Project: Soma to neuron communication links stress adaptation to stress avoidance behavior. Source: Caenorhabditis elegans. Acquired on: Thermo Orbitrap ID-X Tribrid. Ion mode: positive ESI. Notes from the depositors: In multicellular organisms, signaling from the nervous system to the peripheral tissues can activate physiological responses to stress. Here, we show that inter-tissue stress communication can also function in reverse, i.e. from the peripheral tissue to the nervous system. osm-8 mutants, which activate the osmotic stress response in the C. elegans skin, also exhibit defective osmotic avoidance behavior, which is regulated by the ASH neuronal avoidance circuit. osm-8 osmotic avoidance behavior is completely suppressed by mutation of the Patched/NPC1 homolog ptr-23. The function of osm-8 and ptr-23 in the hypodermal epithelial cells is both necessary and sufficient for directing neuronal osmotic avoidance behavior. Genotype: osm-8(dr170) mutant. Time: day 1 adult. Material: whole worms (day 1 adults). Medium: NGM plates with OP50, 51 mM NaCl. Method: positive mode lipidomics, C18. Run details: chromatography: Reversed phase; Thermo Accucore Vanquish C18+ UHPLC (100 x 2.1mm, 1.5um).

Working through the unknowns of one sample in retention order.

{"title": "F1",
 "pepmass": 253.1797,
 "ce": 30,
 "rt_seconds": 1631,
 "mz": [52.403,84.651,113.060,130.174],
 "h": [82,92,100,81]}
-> The ion is C15H25O3+. This scan alone may not settle the call. Some main peaks are unassigned, so the spectrum may be mixed. The spectrum may be mixed.

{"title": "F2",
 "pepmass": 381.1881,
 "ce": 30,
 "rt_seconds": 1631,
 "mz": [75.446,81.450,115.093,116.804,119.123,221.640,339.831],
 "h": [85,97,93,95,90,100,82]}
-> Ion formula probably C18H30NaO7+. This ion alone may not settle the call. Some main peaks are unassigned, so the spectrum may be mixed. The spectrum may be mixed.

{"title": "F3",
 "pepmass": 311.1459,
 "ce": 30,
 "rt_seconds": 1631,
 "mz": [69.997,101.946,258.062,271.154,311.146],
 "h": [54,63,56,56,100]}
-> Ion formula probably C14H24NaO6+. This ion alone may not settle the call. Some main peaks are unassigned, so the spectrum may be mixed. The spectrum may be mixed.

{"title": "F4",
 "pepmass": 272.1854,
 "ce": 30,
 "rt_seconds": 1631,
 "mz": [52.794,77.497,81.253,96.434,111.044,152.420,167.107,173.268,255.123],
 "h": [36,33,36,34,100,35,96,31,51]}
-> Ion formula probably C14H26NO4+. This scan alone may not settle the call. Some main peaks are unassigned, so the spectrum may be mixed. The spectrum may be mixed.

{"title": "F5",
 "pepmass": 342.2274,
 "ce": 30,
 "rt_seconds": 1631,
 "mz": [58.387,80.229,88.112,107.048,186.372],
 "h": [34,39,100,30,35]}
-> Ion formula probably C18H32NO5+. This scan alone may not settle the call. The spectrum may be mixed.
Peaks: 88.112: C5H14N+; 107.048: C7H7O+

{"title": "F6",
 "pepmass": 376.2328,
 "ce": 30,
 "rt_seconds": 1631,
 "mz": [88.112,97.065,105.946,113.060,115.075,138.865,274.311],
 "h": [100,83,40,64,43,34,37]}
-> Ion formula probably C18H34NO7+.
Peaks: 97.065: C6H9O+; 113.060: C6H9O2+; 115.075: C6H11O2+

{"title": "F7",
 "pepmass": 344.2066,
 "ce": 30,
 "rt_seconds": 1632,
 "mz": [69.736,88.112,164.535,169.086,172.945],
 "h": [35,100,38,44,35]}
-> Ion formula probably C17H30NO6+. The spectrum may be mixed.
Peaks: 88.112: C5H14N+; 169.086: C9H13O3+

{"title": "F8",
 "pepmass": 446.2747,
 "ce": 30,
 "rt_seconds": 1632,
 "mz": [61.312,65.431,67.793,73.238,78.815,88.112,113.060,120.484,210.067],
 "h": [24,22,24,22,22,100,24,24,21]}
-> Ion formula probably C22H40NO8+. This ion alone may not settle the call. The spectrum may be mixed.
Peaks: 88.112: C5H14N+; 113.060: C6H9O2+; 210.067: C14H10O2+•

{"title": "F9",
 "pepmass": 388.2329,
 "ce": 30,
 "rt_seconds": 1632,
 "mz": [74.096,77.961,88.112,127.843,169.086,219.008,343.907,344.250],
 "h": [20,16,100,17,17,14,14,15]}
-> Ion formula probably C19H34NO7+. This scan alone may not settle the call. The spectrum may be mixed.
Peaks: 74.096: C4H12N+; 88.112: C5H14N+; 169.086: C9H13O3+

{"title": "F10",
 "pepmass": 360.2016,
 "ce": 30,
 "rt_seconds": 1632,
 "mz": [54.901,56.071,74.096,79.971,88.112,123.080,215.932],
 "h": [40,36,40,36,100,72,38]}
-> Ion formula probably C17H30NO7+. This scan alone may not settle the call. The spectrum may be mixed.
Peaks: 74.096: C4H12N+; 88.112: C5H14N+; 123.080: C8H11O+

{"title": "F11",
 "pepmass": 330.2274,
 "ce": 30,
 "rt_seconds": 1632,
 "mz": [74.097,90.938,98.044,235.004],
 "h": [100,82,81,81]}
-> Ion formula probably C17H32NO5+. The spectrum may be mixed.

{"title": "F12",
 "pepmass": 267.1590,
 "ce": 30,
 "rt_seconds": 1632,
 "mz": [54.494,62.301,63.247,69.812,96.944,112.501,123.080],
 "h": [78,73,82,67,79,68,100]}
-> The ion is C15H23O4+. This scan alone may not settle the call. Some main peaks are unassigned, so the spectrum may be mixed.

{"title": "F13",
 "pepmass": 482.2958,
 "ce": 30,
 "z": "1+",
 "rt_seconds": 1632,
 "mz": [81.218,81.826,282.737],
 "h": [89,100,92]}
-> Ion formula probably C22H44NO10+. This ion alone may not settle the call. Some main peaks are unassigned, so the spectrum may be mixed.

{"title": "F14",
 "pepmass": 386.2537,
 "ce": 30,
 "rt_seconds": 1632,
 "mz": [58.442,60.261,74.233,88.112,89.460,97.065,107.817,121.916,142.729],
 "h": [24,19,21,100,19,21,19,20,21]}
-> Ion formula probably C20H36NO6+. Some main peaks are unassigned, so the spectrum may be mixed. The spectrum may be mixed.

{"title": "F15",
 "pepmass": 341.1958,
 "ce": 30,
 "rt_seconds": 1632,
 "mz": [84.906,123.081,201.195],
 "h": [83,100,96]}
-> Ion formula probably C18H29O6+. This ion alone may not settle the call. The spectrum may be mixed.

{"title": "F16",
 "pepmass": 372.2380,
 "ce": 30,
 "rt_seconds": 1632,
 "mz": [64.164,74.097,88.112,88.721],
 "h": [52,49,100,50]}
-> Ion formula probably C19H34NO6+. This scan alone may not settle the call. The spectrum may be mixed.
Peaks: 74.097: C4H12N+; 88.112: C5H14N+

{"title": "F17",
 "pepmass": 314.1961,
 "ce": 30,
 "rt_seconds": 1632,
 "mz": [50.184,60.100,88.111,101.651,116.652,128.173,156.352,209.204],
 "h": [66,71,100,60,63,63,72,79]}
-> Ion formula probably C16H28NO5+. This scan alone may not settle the call. Some main peaks are unassigned, so the spectrum may be mixed.

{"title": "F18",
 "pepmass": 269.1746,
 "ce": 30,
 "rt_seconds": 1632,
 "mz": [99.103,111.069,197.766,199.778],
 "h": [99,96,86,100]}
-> Ion formula probably C15H25O4+. This ion alone may not settle the call. Some main peaks are unassigned, so the spectrum may be mixed. The spectrum may be mixed.

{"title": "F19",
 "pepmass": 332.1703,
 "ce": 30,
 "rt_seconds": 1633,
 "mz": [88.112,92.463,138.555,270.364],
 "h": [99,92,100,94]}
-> Ion formula probably C15H26NO7+. This scan alone may not settle the call. Some main peaks are unassigned, so the spectrum may be mixed. The spectrum may be mixed.
